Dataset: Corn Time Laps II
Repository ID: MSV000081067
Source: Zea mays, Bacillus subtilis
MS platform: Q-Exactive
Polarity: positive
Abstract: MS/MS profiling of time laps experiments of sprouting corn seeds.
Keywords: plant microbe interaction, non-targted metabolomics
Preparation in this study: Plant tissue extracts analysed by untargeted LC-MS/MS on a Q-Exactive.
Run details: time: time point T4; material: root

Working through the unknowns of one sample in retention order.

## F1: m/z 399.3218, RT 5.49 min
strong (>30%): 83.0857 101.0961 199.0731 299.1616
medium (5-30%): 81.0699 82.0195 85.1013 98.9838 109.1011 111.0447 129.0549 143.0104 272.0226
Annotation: Best ion formula, uncertain: C22H43N2O4+. Another ion of the same compound would help confirm this.

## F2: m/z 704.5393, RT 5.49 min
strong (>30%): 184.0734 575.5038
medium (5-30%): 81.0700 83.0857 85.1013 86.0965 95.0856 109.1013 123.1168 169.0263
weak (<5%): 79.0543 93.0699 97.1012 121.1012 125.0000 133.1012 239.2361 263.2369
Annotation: Candidate ion formulas, none certain: C42H75NO5P+ 0.20. Small ions: 123.1168 C9H15+, 109.1013 C8H13+, 95.0856 C7H11+, 86.0965 C5H12N+, 85.1013 C6H13+, 83.0857 C6H11+, 81.0700 C6H9+.

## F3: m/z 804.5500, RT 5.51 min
strong (>30%): 86.0965 [C5H12N+] 146.9818 [C2H5NaO4P+] 621.4858 745.4785 [C41H71NaO8P+ (C3H9N lost)] 804.5515 [C44H80NNaO8P+ (precursor)]
medium (5-30%): 81.0701 [C6H9+] 95.0856 [C7H11+] 599.5040
weak (<5%): 79.0544 83.0858 93.0699 [C7H9+] 107.0857 109.1014 [C8H13+] 121.1012 123.1172 465.2369 [C23H39NaO6P+]
Annotation: Tentatively the lipid PC 36:4 (C44H80NO8P, [M+Na]+).
